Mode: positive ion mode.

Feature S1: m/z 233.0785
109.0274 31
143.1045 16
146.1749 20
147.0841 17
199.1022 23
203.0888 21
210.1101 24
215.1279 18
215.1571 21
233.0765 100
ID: Best ion formula, uncertain: C11H14NaO4+. Another ion of the same compound would help confirm this. Eluted at 3.4 min.

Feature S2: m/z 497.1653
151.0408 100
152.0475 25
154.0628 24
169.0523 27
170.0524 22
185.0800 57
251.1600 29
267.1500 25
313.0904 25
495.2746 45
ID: Best ion formula, uncertain: C23H29O12+. Some main peaks are unassigned, so the spectrum may be mixed. Eluted at 3.3 min.

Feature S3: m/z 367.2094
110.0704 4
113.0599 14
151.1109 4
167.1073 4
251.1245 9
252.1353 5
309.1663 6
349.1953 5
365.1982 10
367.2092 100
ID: Best ion formula, uncertain: C18H32NaO6+. Another ion of the same compound would help confirm this. Estimated probability 0.66. Eluted at 3.3 min.
Assigned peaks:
  367.2092 C18H32NaO6+ (precursor)
  349.1953 C18H30NaO5+ (H2O lost)
  251.1245 C12H20NaO4+
  167.1073 C10H15O2+
  113.0599 C6H9O2+

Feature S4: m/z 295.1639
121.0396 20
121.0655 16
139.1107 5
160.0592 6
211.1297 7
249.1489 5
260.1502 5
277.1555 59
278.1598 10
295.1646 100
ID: Precursor loses H2O to 277.1555. Ranked ion formulas (unconfirmed): C15H23N2O4+, score 0.90. Top candidate: [M+H]+ of C15H22N2O4. If C15H23N2O4+: assigned ions: 277.1555 C15H21N2O3+, 160.0592 C6H10NO4+, 139.1107 C9H15O+, 121.0655 C8H9O+, 121.0396 C6H5N2O+. Eluted at 3.4 min.

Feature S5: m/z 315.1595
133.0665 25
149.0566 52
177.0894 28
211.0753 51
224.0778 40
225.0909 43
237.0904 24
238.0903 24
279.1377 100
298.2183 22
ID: Ion formula C19H23O4+; adduct and structure open. Some main peaks are unassigned, so the spectrum may be mixed. Eluted at 3.3 min.

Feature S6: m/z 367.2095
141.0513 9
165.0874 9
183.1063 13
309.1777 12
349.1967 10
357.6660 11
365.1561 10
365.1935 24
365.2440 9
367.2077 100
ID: Best ion formula, uncertain: C18H32NaO6+. Another ion of the same compound would help confirm this. Eluted at 3.2 min.

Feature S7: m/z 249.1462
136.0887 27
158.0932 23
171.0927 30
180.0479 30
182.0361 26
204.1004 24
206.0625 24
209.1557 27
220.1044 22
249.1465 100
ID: Best ion formula, uncertain: C13H22NaO3+. Another ion of the same compound would help confirm this. Eluted at 3.4 min.

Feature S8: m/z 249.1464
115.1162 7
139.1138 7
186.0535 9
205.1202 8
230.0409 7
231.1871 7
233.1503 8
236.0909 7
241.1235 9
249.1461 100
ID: Best ion formula, uncertain: C13H22NaO3+. Another ion of the same compound would help confirm this. Eluted at 3.5 min.

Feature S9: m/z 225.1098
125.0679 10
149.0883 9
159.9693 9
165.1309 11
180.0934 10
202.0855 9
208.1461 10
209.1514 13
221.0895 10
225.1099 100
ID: Ion formula C10H18NaO4+; adduct and structure open. Another ion of the same compound would help confirm this. Eluted at 3.9 min.

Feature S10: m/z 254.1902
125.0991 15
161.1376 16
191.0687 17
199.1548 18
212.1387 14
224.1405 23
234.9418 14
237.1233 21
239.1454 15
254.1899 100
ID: Best ion formula, uncertain: C18H24N+. A better scan would help confirm this. Some main peaks are unassigned, so the spectrum may be mixed. Eluted at 3.8 min.

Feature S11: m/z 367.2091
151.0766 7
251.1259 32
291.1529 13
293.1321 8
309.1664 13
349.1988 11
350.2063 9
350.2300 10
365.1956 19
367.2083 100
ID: Best ion formula, uncertain: C18H32NaO6+. This spectrum alone may not be enough to confirm it. Eluted at 3.4 min.

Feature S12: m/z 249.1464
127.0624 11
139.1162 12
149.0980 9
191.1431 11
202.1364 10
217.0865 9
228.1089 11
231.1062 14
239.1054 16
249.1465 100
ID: Best ion formula, uncertain: C13H22NaO3+. Another ion of the same compound would help confirm this. Eluted at 3.6 min.

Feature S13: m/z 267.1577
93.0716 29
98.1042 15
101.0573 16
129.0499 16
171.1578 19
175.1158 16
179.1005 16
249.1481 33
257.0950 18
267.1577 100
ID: Best ion formula, uncertain: C15H23O4+. A better scan would help confirm this. Some main peaks are unassigned, so the spectrum may be mixed. Eluted at 3.5 min.

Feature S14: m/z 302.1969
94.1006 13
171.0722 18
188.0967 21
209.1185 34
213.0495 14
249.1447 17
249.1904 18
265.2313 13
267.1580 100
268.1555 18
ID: Best ion formula, uncertain: C15H28NO5+. Some main peaks are unassigned, so the spectrum may be mixed. Eluted at 3.2 min.

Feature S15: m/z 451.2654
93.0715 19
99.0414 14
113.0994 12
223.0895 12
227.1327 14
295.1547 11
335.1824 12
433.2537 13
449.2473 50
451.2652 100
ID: Precursor loses H2O to 433.2537. Fragments with one fitting formula: 93.0715 C7H9+. Eluted at 3.8 min.

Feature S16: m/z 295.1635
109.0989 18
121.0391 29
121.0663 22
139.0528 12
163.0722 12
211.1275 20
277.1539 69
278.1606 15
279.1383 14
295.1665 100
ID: Precursor loses H2O to 277.1539. Ranked ion formulas (unconfirmed): C15H23N2O4+, score 0.64. Top candidate: [M+H]+ of C15H22N2O4. If C15H23N2O4+: main product ions: 277.1539 C15H21N2O3+, 163.0722 C5H11N2O4+, 139.0528 C11H7+, 121.0663 C8H9O+, 121.0391 C6H5N2O+. Eluted at 3.3 min.

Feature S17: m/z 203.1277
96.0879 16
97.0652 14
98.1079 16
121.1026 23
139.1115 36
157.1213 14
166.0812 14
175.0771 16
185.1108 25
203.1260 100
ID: Likely formula C10H18O4 ([M+H]+, ion C10H19O4+). Eluted at 3.5 min.

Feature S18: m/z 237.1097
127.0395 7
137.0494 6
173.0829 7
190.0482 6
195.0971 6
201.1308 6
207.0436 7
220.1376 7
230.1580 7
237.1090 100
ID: Best ion formula, uncertain: C11H18NaO4+. Another ion of the same compound would help confirm this. Eluted at 3.5 min.

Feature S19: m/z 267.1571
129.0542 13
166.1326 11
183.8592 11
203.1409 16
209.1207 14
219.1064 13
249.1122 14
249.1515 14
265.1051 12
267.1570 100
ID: Best ion formula, uncertain: C15H23O4+. A better scan would help confirm this. Eluted at 3.5 min.

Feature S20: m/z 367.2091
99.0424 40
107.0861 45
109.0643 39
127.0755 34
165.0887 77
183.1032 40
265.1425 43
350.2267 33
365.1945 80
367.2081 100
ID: Fragments with one fitting formula: 107.0861 C8H11+. Eluted at 3.7 min.

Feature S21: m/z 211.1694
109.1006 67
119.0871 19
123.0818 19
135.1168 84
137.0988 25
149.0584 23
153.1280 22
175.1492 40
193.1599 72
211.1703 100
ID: Likely formula C13H22O2 ([M+H]+, ion C13H23O2+). Estimated probability 0.79. Eluted at 3.6 min.
Assigned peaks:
  211.1703 C13H23O2+ (precursor)
  193.1599 C13H21O+ (H2O lost)
  175.1492 C13H19+ (2 H2O lost)
  153.1280 C10H17O+ (C3H6O lost)
  135.1168 C10H15+ (C3H8O2 lost)
  123.0818 C8H11O+ (C5H12O lost)
  109.1006 C8H13+

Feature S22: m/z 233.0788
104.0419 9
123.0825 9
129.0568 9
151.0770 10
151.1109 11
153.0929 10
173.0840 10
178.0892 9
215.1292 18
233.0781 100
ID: Best ion formula, uncertain: C11H14NaO4+. Another ion of the same compound would help confirm this. Eluted at 3.3 min.

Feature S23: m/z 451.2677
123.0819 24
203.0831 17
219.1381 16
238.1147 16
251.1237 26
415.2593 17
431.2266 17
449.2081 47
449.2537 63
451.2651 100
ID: No annotation. Eluted at 3.9 min.

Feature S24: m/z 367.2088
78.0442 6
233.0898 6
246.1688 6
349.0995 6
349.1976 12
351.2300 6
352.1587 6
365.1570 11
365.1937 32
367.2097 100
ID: Best ion formula, uncertain: C18H32NaO6+. Eluted at 3.3 min.

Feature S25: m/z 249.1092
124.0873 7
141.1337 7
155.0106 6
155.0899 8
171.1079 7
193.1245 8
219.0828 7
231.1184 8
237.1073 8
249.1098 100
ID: Ion formula C12H18NaO4+; adduct and structure open. Another ion of the same compound would help confirm this. Eluted at 3.7 min.

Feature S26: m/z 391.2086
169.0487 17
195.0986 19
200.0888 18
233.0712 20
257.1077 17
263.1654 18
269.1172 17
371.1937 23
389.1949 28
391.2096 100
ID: Best ion formula, uncertain: C20H32NaO6+. Eluted at 3.8 min.

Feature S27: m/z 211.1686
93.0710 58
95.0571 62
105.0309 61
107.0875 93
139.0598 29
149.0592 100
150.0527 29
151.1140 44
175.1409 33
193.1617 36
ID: Best ion formula, uncertain: C13H23O2+. Some main peaks are unassigned, so the spectrum may be mixed. Eluted at 3.4 min.

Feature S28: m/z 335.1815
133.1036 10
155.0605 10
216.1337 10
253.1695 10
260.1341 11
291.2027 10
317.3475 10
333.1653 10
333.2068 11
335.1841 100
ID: Best ion formula, uncertain: C17H28NaO5+. Another ion of the same compound would help confirm this. Eluted at 3.8 min.

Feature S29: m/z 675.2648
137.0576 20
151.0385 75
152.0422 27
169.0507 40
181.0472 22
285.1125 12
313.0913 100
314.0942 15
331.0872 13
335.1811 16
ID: Best ion formula, uncertain: C34H43O14+. Estimated probability 0.81. Eluted at 3.5 min.
Assigned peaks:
  335.1811 C26H23+
  331.0872 C10H19O12+
  313.0913 C14H17O8+
  285.1125 C17H17O4+
  169.0507 C8H9O4+
  151.0385 C8H7O3+
Chance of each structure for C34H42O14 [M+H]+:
  19% COc1cc(CC(CO)C(CO)Cc2ccc(OC3OC(COC(=O)c4ccc(O)c(OC)c4)C(O)C(O)C3O)c(OC)c2)ccc1O
  81% none of these

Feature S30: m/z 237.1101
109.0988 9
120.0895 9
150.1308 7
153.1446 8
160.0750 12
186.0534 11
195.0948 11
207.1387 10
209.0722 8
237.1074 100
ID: Ion formula C11H18NaO4+; adduct and structure open. Another ion of the same compound would help confirm this. Eluted at 3.8 min.

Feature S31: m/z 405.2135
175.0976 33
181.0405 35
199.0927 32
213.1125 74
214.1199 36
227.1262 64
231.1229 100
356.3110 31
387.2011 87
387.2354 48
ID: Precursor loses H2O to 387.2011. Eluted at 3.8 min.

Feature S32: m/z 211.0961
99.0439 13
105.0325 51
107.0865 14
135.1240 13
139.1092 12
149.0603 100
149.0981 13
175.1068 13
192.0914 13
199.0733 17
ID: Likely formula C11H14O4 ([M+H]+, ion C11H15O4+). Estimated probability 0.79. Eluted at 3.3 min.
Assigned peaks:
  149.0981 C10H13O+ (CH2O3 lost)
  149.0603 C9H9O2+ (C2H6O2 lost)
  107.0865 C8H11+
  105.0325 C7H5O+
  99.0439 C5H7O2+
Chance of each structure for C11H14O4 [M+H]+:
  38% 2-(2-Hydroxyethoxy)ethyl benzoate, O=C(OCCOCCO)c1ccccc1
  3% 2-(methoxymethoxy)ethyl benzoate, COCOCCOC(=O)c1ccccc1
  59% none of these

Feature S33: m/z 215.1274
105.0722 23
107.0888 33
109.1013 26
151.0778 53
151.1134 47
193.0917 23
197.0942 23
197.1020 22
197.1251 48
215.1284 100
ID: Ion formula C11H19O4+; adduct and structure open. A better scan would help confirm this. Some main peaks are unassigned, so the spectrum may be mixed. Eluted at 3.8 min.

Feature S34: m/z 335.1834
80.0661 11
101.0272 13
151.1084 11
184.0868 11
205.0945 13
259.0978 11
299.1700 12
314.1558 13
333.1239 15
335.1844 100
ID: Best ion formula, uncertain: C17H28NaO5+. Another ion of the same compound would help confirm this. Eluted at 3.9 min.

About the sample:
Organism: Homo sapiens
MS platform: maXis
Study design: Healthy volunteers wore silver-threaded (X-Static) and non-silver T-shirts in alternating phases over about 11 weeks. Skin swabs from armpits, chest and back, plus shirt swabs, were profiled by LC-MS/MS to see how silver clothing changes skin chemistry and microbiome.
Sample: clinical group: healthy; method: reverse phase C18, positive ESI, Maxis Impact II; time: Week 8; material: skin swab, lower back
Project: Lululemon clothes study
Repository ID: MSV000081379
